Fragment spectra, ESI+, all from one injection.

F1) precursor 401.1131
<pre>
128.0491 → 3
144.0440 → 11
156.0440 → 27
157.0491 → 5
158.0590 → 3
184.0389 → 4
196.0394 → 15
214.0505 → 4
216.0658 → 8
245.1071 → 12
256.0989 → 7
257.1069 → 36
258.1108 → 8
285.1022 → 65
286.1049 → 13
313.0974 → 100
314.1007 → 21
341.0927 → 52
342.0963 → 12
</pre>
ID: Likely formula C23H16N2O5 ([M+H]+, ion C23H17N2O5+). Elutes at 246 s.
Candidates for C23H16N2O5 [M+H]+, with the chance of each: O=C(O)CCn1c2ccc(O)cc2c2c3c(c(-c4ccccc4)cc21)C(=O)NC3=O: 0.30; CC(=O)Nc1ccc(Nc2cccc(C(=O)O)c2)c2c1C(=O)c1ccccc1C2=O (in silico): 0.05; other: 0.65
Fragment ions: 144.0440 C9H6NO+; 156.0440 C10H6NO+; 216.0658 C12H10NO3+ (loss of C11H7NO2); 245.1071 C17H13N2+ (loss of C6H4O5); 257.1069 C18H13N2+ (loss of C5H4O5); 285.1022 C19H13N2O+ (loss of C4H4O4); 313.0974 C20H13N2O2+ (loss of C3H4O3); 341.0927 C21H13N2O3+ (loss of C2H4O2)

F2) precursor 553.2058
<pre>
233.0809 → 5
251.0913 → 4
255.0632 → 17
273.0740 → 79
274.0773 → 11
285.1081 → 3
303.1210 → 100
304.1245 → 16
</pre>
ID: Tentative composition C28H34NaO10+. Another ion of the same compound would help confirm this. Elutes at 234 s.
Fragment ions: 233.0809 C13H13O4+

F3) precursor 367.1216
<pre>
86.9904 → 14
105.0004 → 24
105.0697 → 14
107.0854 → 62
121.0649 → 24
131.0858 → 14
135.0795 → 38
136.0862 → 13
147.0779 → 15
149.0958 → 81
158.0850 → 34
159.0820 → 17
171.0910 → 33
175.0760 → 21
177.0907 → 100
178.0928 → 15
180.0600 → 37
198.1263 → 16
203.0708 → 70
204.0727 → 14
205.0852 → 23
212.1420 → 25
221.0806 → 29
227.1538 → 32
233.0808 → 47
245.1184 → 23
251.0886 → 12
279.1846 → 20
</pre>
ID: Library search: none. Ranked ion formulas (unconfirmed): C19H19N4O2S+, score 0.29. Low-mass fragments fit 171.0910 C11H11N2+, 149.0958 C10H13O+, 136.0862 C7H10N3+, 131.0858 C10H11+, 121.0649 C8H9O+, 107.0854 C8H11+, 105.0697 C8H9+. Elutes at 239 s.

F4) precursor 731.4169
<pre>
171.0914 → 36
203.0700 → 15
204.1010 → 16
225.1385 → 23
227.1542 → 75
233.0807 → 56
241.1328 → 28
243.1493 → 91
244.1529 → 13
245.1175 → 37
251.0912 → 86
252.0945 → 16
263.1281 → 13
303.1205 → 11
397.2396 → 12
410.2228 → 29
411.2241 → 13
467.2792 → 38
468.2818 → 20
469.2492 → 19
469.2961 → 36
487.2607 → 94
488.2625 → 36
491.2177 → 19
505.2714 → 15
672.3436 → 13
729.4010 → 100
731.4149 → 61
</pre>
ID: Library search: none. No confident formula. Precursor loses C3H9N to 672.3436. Low-mass fragments fit 171.0914 C11H11N2+. Elutes at 233 s.

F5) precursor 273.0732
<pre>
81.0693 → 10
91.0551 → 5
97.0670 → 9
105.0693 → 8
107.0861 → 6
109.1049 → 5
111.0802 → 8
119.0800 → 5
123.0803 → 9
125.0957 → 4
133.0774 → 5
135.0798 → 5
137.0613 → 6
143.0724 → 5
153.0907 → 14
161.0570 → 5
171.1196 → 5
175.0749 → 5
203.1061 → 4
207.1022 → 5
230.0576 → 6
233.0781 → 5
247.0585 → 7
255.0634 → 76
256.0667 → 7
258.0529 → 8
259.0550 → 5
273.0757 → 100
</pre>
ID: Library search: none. Ranked ion formulas (unconfirmed): C13H14NaO5+, score 0.51; C10H18KO6+, score 0.08. Top candidate: [M+Na]+ of C13H14O5. Assuming C13H14NaO5+: fragments: 255.0634 C13H12NaO4+, 175.0749 C11H11O2+, 161.0570 C8H10NaO2+, 153.0907 C9H13O2+, 135.0798 C9H11O+, 123.0803 C8H11O+, 111.0802 C7H11O+, 107.0861 C8H11+, 105.0693 C8H9+, 81.0693 C6H9+. Precursor loses H2O to 255.0634. Elutes at 237 s.

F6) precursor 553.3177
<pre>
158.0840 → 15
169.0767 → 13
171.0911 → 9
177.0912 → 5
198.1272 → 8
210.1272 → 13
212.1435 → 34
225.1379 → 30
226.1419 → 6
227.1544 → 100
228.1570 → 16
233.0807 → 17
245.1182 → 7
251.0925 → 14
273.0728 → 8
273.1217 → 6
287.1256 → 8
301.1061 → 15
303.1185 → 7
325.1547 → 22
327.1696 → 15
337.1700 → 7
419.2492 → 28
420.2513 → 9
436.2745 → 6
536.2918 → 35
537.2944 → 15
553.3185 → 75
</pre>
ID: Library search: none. Ranked ion formulas (unconfirmed): C34H41N4O3+, score 0.20. Precursor loses NH3 to 536.2918. Low-mass fragments fit 171.0911 C11H11N2+. Elutes at 237 s.

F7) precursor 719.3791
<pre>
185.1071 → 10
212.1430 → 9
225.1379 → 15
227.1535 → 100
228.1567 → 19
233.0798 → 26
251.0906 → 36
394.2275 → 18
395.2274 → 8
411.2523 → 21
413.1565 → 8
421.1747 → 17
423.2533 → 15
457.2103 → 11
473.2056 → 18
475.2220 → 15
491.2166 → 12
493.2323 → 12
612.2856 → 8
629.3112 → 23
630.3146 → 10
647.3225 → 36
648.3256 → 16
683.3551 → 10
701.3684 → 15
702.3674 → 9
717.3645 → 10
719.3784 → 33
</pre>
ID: Tentative composition C43H51N4O6+. A better scan would help confirm this. Elutes at 247 s.
Candidates for C43H50N4O6 [M+H]+, with the chance of each: Vobtusine, COC(=O)C1=C2Nc3ccccc3C23CCN2CC4(CC5CC67CCOC6CCN6CCC8(c9cccc(OC)c9N(C4)C58O)C67)C4OCCC4(C1)C23: 0.18; other: 0.82
Fragment ions: 185.1071 C12H13N2+; 212.1430 C15H18N+; 225.1379 C15H17N2+; 227.1535 C15H19N2+; 233.0798 C13H13O4+; 251.0906 C13H15O5+; 394.2275 C27H28N3+; 395.2274 C19H31N4O5+; 421.1747 C24H25N2O5+; 457.2103 C28H29N2O4+; 473.2056 C28H29N2O5+; 475.2220 C28H31N2O5+; 491.2166 C28H31N2O6+; 493.2323 C28H33N2O6+; 629.3112 C39H41N4O4+ (loss of C4H10O2); 647.3225 C39H43N4O5+ (loss of C4H8O); 683.3551 C43H47N4O4+ (loss of 2 H2O); 701.3684 C43H49N4O5+ (loss of H2O); 719.3784 precursor

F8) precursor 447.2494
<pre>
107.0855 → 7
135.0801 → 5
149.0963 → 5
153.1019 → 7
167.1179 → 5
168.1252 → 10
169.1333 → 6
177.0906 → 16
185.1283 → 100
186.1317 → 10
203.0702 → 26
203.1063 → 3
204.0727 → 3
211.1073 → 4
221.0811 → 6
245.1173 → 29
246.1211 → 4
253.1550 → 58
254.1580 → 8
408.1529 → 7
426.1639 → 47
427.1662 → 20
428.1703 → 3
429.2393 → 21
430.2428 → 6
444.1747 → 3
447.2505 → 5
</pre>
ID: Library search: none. No confident formula. Precursor loses H2O to 429.2393. Low-mass fragments fit 167.1179 C9H15N2O+, 107.0855 C8H11+. Elutes at 241 s.

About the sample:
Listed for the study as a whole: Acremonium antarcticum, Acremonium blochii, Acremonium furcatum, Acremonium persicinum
Mass spectrometer: impact HD
Preparation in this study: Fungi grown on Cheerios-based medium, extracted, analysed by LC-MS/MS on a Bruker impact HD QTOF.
Medium: Cheerios-based medium
Method: LC-MS/MS, Bruker impact HD
Data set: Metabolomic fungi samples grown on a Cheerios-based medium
Keywords: Metabolomic, fungi, Microbes, Cheerios
